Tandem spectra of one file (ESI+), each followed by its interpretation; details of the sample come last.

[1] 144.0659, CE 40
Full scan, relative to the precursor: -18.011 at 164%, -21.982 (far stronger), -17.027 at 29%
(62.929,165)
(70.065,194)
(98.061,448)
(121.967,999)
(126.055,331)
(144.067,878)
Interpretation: Ion formula probably C6H10NO3+. Retention 9.7 min.

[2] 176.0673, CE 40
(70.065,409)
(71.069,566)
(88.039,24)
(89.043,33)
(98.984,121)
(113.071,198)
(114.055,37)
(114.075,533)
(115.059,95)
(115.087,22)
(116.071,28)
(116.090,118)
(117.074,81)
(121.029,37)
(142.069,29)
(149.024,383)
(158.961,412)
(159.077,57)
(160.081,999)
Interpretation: Ion formula probably C5H10N3O4+. This spectrum alone may not be enough to confirm it. Some main peaks are unassigned, so the spectrum may be mixed. The spectrum may be mixed. Retention 9.7 min.

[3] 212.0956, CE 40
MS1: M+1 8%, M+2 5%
(58.066,235) (C3H8N+ loss of C4H10O4S)
(59.050,161) (C3H7O+ loss of C4H11NO3S)
(72.081,729) (C4H10N+ loss of C3H8O4S)
(86.096,39)
(88.076,122) (C4H10NO+ loss of C3H8O3S)
(90.092,990) (C4H12NO+ loss of C3H6O3S)
(91.094,44)
(92.095,42)
(97.877,37)
(102.001,45) (C3H4NOS+ loss of C4H14O3)
(123.011,73) (C3H7O3S+ loss of C4H11NO)
(125.007,999)
(147.060,31)
(150.159,37)
(158.027,35)
(162.987,33)
(168.049,30)
(170.064,296)
Interpretation: Likely formula C7H17NO4S ([M+H]+, ion C7H18NO4S+). Retention 9.7 min.
Structure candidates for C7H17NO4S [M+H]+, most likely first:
- C[N+](C)(CCO)CCCS(=O)(=O)[O-] 0.36
- CCN(CCO)CCCS(=O)(=O)O (in silico) 0.04
- other 0.60

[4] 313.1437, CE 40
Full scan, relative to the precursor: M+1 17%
(91.054,999) (C7H7+)
(105.045,28)
(149.024,369) (C8H5O3+ loss of C11H16O)
(165.139,29)
(193.134,95)
Interpretation: Likely Benzyl butyl phthalate, CCCCOC(=O)c1ccccc1C(=O)OCc1ccccc1 or a close isomer (C19H20O4, [M+H]+). Retention 9.7 min.
Structure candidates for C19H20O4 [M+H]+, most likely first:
- Benzyl butyl phthalate, CCCCOC(=O)c1ccccc1C(=O)OCc1ccccc1 0.86
- other 0.14

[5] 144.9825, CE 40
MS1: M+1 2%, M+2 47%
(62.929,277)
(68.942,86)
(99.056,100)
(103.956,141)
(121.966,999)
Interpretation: Likely inorganic or metal-containing ion. Retention 9.7 min.

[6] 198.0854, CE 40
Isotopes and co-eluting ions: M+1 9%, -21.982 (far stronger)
(55.055,172) (C4H7+ loss of C2H6N3NaO3)
(57.070,54) (C4H9+ loss of C2H4N3NaO3)
(67.055,56) (C5H7+ loss of CH6N3NaO3)
(69.070,999) (C5H9+ loss of CH4N3NaO3)
(70.065,173) (C4H8N+ loss of C2H5N2NaO3)
(71.049,102) (C4H7O+ loss of C2H6N3NaO2)
(74.097,67) (C4H12N+ loss of C2HN2NaO3)
(83.086,113)
(89.066,49)
(101.041,101)
(107.086,85)
(111.044,121)
(111.117,717)
(113.071,108) (C5H9N2O+ loss of CH4NNaO2)
(116.962,135)
(121.101,91)
(125.108,50)
(134.973,89)
(135.116,62)
(138.053,98) (C5H9NNaO2+ loss of CH4N2O)
(139.057,123)
(153.063,75) (C5H10N2NaO2+ loss of CH3NO)
(154.067,228)
(158.154,74)
(159.077,311) (C6H11N2O3+ loss of H2NNa)
(159.090,58)
(181.098,72)
(182.062,197)
Interpretation: [M+Na]+ of C6H13N3O3, probably Citrulline, NC(=O)NCCCC(N)C(=O)O. A better scan would help confirm this. Retention 9.6 min.
Structure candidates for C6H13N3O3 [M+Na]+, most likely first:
- Citrulline, NC(=O)NCCCC(N)C(=O)O 0.83
- other 0.17

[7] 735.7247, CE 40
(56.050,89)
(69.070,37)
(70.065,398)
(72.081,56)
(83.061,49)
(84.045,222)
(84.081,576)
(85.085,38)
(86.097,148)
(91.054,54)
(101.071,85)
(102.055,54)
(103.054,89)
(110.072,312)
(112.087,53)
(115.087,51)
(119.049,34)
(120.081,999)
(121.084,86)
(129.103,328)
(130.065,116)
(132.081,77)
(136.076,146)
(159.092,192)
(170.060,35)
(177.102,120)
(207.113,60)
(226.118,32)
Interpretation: Low-mass fragments fit 159.092 C10H11N2+, 136.076 C8H10NO+, 132.081 C9H10N+, 130.065 C9H8N+, 129.103 C6H13N2O+, 120.081 C8H10N+, 115.087 C5H11N2O+, 112.087 C5H10N3+, 110.072 C5H8N3+, 103.054 C8H7+, 102.055 C4H8NO2+, 101.071 C4H9N2O+, 91.054 C7H7+, 86.097 C5H12N+, 84.081 C5H10N+, 84.045 C4H6NO+, 72.081 C4H10N+, 70.065 C4H8N+, 56.050 C3H6N+. Possible markers: 159.092 (tryptophan immonium), 120.081 (phenylalanine immonium), 110.072 (histidine immonium). The spectrum may be mixed. Retention 9.7 min.

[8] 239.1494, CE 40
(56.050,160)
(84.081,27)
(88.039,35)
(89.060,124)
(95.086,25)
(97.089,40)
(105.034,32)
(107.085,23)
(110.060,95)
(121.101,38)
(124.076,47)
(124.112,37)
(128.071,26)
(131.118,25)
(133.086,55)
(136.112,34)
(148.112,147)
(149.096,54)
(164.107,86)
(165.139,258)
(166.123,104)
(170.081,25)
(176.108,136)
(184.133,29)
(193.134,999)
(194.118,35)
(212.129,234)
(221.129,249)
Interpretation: Ion formula probably C10H23O6+. This spectrum alone may not be enough to confirm it. Some main peaks are unassigned, so the spectrum may be mixed. The spectrum may be mixed. Retention 9.7 min.

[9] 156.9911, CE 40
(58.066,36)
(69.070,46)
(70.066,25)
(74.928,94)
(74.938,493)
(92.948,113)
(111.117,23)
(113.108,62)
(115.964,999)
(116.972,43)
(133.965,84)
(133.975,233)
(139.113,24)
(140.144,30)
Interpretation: Likely inorganic or metal-containing ion. Retention 9.7 min.

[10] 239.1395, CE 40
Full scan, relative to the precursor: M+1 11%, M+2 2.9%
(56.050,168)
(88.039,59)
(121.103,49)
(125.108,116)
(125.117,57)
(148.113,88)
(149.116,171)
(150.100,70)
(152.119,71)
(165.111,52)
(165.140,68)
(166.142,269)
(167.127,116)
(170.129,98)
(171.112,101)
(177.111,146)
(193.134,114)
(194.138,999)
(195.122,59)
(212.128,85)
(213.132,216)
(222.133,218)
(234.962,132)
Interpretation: Composition C12H19N2O3+; not identified further. Another ion of the same compound would help confirm this. Some main peaks are unassigned, so the spectrum may be mixed. Retention 9.7 min.

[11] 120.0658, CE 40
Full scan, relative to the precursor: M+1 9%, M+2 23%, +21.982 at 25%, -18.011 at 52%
(56.050,484) (C3H6N+ loss of CH2O2 + H2O)
(63.972,295)
(74.060,999) (C3H8NO+ loss of CH2O2)
(84.923,248)
(102.091,252)
Interpretation: Likely formula C4H9NO3 ([M+H]+, ion C4H10NO3+). Retention 9.7 min.
Structure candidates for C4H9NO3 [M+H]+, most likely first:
- Homoserine, NC(CCO)C(=O)O 0.30
- threonine, CC(O)C(N)C(=O)O 0.05
- other 0.65

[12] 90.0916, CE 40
(65.039,40)
(70.065,92)
(72.081,999) (C4H10N+ loss of H2O)
(90.091,542) (C4H12NO+ (precursor))
Interpretation: [M+H]+ of C4H11NO; a weak lead is Dimethylethanolamine, CN(C)CCO or something close to it. The spectrum may be mixed. Retention 9.7 min.
Structure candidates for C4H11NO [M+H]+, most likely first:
- Dimethylethanolamine, CN(C)CCO 0.48
- other 0.52

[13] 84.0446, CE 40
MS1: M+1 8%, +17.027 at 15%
(52.076,12)
(56.050,283) (C3H6N+ loss of CO)
(84.045,999) (C4H6NO+ (precursor))
Interpretation: Likely formula C4H5NO ([M+H]+, ion C4H6NO+). A better scan would help confirm this. Retention 9.6 min.
Structure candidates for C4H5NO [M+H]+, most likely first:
- 3-methylideneazetidin-2-one, C=C1CNC1=O 0.05
- allyl isocyanate, C=CCN=C=O 0.03
- 3-ethenylaziridin-2-one, C=CC1NC1=O 0.03
- other 0.89

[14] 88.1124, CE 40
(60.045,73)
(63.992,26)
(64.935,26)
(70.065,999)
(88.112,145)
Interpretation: Composition C5H14N+; not identified further. The spectrum may be mixed. Retention 9.7 min.

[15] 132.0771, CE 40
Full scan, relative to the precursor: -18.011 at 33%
(58.990,58)
(70.065,77)
(86.060,140)
(87.055,66) (C3H7N2O+ loss of CH3NO)
(88.076,92)
(90.055,999) (C3H8NO2+ loss of CH2N2)
(132.077,802) (C4H10N3O2+ (precursor))
Interpretation: [M+H]+ of C4H9N3O2, probably Creatine, CN(CC(=O)O)C(=N)N. Retention 9.7 min.
Structure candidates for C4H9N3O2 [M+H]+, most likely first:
- Creatine, CN(CC(=O)O)C(=N)N 0.86
- other 0.14

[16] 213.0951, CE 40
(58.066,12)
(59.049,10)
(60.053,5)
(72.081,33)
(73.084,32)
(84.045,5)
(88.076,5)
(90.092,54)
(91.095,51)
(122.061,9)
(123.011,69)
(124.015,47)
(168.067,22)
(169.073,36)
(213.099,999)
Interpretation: Low-mass fragments fit 90.092 C4H12NO+, 88.076 C4H10NO+, 84.045 C4H6NO+, 59.049 C3H7O+, 58.066 C3H8N+. The spectrum may be mixed. Retention 9.6 min.

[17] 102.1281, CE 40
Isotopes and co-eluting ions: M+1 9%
(56.050,51)
(58.066,85) (C3H8N+ loss of C3H8)
(59.061,38)
(60.044,56)
(60.081,81) (C3H10N+ loss of C3H6)
(72.081,34) (C4H10N+ loss of C2H6)
(74.060,68)
(74.097,144) (C4H12N+ loss of C2H4)
(84.045,23)
(85.029,23)
(93.129,22)
(102.128,999) (C6H16N+ (precursor))
Interpretation: Composition C6H16N+; not identified further. A better scan would help confirm this. Retention 9.7 min.

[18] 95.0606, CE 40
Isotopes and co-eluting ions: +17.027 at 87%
(54.034,44) (C3H4N+ loss of C2H3N)
(55.055,54) (C4H7+ loss of CN2)
(67.054,164)
(68.050,163) (C4H6N+ loss of HCN)
(93.070,30)
(95.061,999) (C5H7N2+ (precursor))
Interpretation: Likely formula C5H6N2 ([M+H]+, ion C5H7N2+). Retention 9.6 min.
Structure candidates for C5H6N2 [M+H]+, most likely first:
- 2-methylpyrazine, Cc1cnccn1 0.25
- 2-methyl-2,3-diazabicyclo[3.1.0]hexa-1(5),3-diene, Cn1ncc2c1C2 0.03
- other 0.72

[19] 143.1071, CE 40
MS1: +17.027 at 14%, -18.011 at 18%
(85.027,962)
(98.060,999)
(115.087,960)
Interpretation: Likely formula C8H14O2 ([M+H]+, ion C8H15O2+). Retention 9.7 min.

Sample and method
Instrument: Thermo Q Exactive HF-X Orbitrap
Run type: pooled QC
Method: positive ion data-dependent MS/MS
This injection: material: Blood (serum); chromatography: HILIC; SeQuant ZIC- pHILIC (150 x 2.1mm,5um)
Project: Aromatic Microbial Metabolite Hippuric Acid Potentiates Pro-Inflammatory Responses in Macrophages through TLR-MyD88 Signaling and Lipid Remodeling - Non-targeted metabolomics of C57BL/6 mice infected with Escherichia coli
